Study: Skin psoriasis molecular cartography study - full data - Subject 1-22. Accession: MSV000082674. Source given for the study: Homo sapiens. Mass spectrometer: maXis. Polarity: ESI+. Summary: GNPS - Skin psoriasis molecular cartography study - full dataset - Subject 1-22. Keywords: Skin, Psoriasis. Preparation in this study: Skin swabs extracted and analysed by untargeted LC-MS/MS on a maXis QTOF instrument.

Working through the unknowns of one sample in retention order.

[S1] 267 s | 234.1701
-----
218.1471	20
217.1969	5
217.1446	100 "C11H21O4+ (loss of NH3)"
199.1328	15 "C11H19O3+ (loss of H2O + NH3)"
189.1126	4
171.1366	7 "C10H19O2+ (loss of CH5NO2)"
171.0960	3
163.1463	4
153.0928	5
135.0787	8
131.0034	4
125.0948	11 "C8H13O+"
123.0457	6
111.0397	4
107.0867	10
99.0417	3
97.0993	4
83.0440	3
-----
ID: Tentatively azelaic acid monoethyl ester, CCOC(=O)CCCCCCCC(=O)O (C11H20O4, [M+NH4]+). This scan alone may not settle the call.
Chance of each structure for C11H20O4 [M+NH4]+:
- azelaic acid monoethyl ester, CCOC(=O)CCCCCCCC(=O)O 0.62
- other 0.38

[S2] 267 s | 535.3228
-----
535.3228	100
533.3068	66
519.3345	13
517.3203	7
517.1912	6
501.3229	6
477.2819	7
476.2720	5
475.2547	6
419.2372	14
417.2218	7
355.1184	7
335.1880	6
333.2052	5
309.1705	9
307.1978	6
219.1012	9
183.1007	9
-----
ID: Ion formula probably C28H48NaO8+.

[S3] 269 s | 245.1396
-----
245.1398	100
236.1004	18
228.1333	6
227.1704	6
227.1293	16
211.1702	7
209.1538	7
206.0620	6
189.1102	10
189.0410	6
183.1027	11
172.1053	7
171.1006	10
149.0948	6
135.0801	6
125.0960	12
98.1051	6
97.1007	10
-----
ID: Ion formula probably C12H21O5+. This scan alone may not settle the call.

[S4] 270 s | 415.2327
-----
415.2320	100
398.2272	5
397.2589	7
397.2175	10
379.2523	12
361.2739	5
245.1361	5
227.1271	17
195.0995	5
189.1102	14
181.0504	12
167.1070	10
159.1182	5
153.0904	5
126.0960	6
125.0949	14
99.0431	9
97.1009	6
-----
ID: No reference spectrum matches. Formula: undetermined. Low-mass fragments fit 97.1009 C7H13+.

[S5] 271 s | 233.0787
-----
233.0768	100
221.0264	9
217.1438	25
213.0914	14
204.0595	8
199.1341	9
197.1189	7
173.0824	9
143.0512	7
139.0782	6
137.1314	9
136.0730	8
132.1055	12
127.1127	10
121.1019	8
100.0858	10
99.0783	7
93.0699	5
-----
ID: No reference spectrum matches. Formula: undetermined. Low-mass fragments fit 121.1019 C9H13+, 100.0858 C4H10N3+, 93.0699 C7H9+.

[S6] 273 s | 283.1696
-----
283.1688	46 "C19H23O2+ precursor"
265.1516	5
252.1394	4
247.1745	6
234.1167	5
229.1193	5
225.2001	4
207.1351	5
191.1468	5
189.1271	32 "C13H17O+ (loss of C6H6O)"
178.1302	4
176.9673	4
155.1082	4
153.0901	4 "C9H13O2+"
133.0639	7 "C9H9O+"
121.0655	4 "C8H9O+"
108.0528	5
107.0491	100 "C7H7O+"
-----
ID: Ion C19H23O2+, likely [M+H]+ of C19H22O2; structure open.

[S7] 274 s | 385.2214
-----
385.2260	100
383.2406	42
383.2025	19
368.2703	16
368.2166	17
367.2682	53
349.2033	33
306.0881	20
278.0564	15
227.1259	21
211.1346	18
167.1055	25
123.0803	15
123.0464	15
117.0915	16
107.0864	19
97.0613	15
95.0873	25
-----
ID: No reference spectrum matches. Formula: undetermined. Low-mass fragments fit 117.0915 C6H13O2+, 107.0864 C8H11+.

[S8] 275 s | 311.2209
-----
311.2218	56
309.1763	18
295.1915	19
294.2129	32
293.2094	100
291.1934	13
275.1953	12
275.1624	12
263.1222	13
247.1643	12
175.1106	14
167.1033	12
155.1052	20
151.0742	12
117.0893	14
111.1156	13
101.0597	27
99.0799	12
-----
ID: Ion C18H31O4+, likely [M+H]+ of C18H30O4; structure open.

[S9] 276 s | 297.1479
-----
297.1450	5 "C19H21O3+ precursor"
295.1916	6
295.1503	5
279.2052	4
279.1809	5
261.1835	3
221.1127	3
219.1422	4
161.1259	4
133.0650	24 "C9H9O+"
108.0525	12
107.0482	100 "C7H7O+"
-----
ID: Ion C19H21O3+, likely [M+H]+ of C19H20O3; structure open. This scan alone may not settle the call.
Chance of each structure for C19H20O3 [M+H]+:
- Platyphyllenone, O=C(C=CCCc1ccc(O)cc1)CCc1ccc(O)cc1 0.17
- other 0.83

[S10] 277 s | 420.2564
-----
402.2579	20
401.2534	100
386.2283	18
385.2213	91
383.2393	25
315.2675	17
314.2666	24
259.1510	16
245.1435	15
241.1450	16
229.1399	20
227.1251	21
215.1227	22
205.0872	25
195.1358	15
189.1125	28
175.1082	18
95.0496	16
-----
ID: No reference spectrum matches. Formula: undetermined. Neutral losses: H2O + NH3 to 385.2213. Low-mass fragments fit 95.0496 C6H7O+.

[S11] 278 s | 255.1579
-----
255.1597	79 "C14H23O4+ precursor"
239.1648	8
239.1251	12
237.1499	31 "C14H21O3+ (loss of H2O)"
227.1281	7 "C12H19O4+ (loss of C2H4)"
196.1409	24
195.1379	100 "C12H19O2+ (loss of C2H4O2)"
193.1600	7
181.0975	7
177.1245	8
163.0729	17
153.0918	7 "C9H13O2+"
151.1469	7 "C11H19+"
149.1325	7 "C11H17+"
139.0751	10 "C8H11O2+"
137.0974	7
123.1140	7
109.1033	10
-----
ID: Composition C14H23O4+; not identified further. This scan alone may not settle the call.

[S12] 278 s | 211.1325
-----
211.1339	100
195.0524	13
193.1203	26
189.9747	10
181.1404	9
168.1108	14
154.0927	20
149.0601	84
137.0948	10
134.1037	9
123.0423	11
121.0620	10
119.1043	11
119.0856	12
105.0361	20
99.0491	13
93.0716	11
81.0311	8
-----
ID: Ion C12H19O3+, likely [M+H]+ of C12H18O3; structure open.

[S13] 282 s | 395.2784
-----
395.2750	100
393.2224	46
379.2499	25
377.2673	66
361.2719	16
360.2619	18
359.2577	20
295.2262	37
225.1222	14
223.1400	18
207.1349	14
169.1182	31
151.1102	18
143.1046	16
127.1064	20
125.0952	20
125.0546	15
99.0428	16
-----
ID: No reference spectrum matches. Formula: undetermined. Neutral losses: H2O to 377.2673, 2 H2O to 359.2577.

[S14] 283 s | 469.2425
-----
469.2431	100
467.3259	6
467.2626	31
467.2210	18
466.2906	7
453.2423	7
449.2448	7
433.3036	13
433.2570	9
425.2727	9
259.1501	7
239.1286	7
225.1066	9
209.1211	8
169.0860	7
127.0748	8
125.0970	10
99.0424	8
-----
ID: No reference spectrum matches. Formula: undetermined. Low-mass fragments fit 125.0970 C8H13O+.

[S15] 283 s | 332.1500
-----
316.1174	4 "C17H18NO5+ (loss of CH4)"
297.2107	4
283.0982	4
279.1862	4
278.1796	4
277.2203	4
251.1710	4
213.0661	4
167.1105	4
167.0715	4
150.0638	9
150.0423	4
149.0586	100 "C9H9O2+"
147.1173	6 "C11H15+"
139.1109	4
137.0605	6 "C8H9O2+"
123.0774	4
105.0324	9 "C7H5O+"
-----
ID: Ion formula probably C18H22NO5+.
